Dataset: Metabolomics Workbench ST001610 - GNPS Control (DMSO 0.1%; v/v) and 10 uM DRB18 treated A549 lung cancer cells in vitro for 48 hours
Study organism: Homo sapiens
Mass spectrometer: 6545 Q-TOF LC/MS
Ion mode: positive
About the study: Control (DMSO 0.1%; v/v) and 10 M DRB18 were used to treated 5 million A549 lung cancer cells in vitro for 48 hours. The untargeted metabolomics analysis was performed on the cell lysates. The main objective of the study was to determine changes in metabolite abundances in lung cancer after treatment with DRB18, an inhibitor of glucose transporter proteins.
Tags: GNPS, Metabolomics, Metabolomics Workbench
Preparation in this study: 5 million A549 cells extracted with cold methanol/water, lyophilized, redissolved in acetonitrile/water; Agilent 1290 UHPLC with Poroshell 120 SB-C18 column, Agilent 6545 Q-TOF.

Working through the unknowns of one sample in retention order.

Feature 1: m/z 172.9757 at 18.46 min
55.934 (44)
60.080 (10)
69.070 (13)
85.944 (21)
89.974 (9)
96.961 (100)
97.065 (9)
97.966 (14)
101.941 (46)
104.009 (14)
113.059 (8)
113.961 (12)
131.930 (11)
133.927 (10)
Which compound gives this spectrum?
No formula scored well. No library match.

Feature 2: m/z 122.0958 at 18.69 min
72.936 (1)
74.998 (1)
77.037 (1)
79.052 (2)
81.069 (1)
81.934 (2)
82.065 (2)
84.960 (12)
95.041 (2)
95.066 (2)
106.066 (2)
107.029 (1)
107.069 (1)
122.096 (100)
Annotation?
Losses from the precursor: C2H7N to 77.037. Fragments with one fitting formula: 106.066 C7H8N+, 82.065 C5H8N+, 81.069 C6H9+. No formula scored well. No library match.

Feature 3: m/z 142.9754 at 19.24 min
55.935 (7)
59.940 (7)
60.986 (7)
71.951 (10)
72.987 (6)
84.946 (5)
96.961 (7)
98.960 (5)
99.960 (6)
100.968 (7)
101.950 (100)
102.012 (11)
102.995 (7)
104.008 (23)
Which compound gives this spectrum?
Likely inorganic or metal-containing ion. Confidence 0.80.

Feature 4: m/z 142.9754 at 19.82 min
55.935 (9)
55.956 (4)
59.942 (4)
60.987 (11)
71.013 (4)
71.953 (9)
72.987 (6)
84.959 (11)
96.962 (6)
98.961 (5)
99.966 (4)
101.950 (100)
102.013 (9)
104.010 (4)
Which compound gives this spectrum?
Likely inorganic or metal-containing ion. Confidence 0.80.

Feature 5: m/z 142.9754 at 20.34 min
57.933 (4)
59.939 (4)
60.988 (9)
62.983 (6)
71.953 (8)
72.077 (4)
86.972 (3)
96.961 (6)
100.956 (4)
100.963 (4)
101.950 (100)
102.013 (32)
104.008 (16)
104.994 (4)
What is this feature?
Likely inorganic or metal-containing ion. Confidence 0.80.

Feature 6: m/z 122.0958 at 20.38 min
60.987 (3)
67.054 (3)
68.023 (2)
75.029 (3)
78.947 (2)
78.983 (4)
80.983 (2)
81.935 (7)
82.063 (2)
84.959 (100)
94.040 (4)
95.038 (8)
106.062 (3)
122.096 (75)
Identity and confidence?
Best ion formula, uncertain: C8H12N+.

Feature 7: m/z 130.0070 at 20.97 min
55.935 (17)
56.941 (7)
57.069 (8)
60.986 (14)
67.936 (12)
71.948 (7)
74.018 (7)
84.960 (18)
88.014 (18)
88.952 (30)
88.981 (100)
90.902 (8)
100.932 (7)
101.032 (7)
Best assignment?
No formula scored well. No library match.

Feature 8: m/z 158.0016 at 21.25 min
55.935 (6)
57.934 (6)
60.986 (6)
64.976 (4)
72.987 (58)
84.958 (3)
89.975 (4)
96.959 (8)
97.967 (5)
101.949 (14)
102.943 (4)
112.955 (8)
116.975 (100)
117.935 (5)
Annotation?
Likely inorganic or metal-containing ion. Confidence 0.80.

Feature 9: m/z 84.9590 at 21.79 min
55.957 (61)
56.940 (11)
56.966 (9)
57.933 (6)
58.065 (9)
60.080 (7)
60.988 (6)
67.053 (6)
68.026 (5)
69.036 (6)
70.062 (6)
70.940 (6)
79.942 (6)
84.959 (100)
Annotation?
Likely inorganic or metal-containing ion. Confidence 0.80.

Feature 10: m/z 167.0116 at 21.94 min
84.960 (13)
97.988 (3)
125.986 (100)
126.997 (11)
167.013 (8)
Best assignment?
Ranked ion formulas (unconfirmed): C3H7N2O4S+ (45% of fragment height). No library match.

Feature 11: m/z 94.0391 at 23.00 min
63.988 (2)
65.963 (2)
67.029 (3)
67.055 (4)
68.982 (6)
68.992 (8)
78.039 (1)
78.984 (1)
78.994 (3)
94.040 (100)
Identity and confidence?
Fragments with one fitting formula: 67.029 C3H3N2+. No formula scored well. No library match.

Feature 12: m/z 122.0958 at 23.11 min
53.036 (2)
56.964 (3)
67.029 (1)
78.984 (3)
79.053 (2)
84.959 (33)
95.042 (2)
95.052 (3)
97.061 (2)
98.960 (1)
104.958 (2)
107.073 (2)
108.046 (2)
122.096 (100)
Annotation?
Best ion formula, uncertain: C8H12N+.

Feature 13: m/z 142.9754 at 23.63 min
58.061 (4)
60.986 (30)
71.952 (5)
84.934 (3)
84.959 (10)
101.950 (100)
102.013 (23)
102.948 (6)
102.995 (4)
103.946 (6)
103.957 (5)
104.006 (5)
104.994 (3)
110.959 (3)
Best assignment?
Likely inorganic or metal-containing ion. Confidence 0.80.

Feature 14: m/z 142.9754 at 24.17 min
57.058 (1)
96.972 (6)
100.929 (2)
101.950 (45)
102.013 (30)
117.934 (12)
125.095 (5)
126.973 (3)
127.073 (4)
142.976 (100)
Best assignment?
Likely inorganic or metal-containing ion. A better scan would help confirm this. Confidence 0.72.

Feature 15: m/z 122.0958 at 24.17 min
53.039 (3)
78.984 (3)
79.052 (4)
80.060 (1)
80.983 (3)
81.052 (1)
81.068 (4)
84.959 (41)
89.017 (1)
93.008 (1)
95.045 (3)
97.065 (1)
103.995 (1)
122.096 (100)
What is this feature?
Best ion formula, uncertain: C8H12N+.
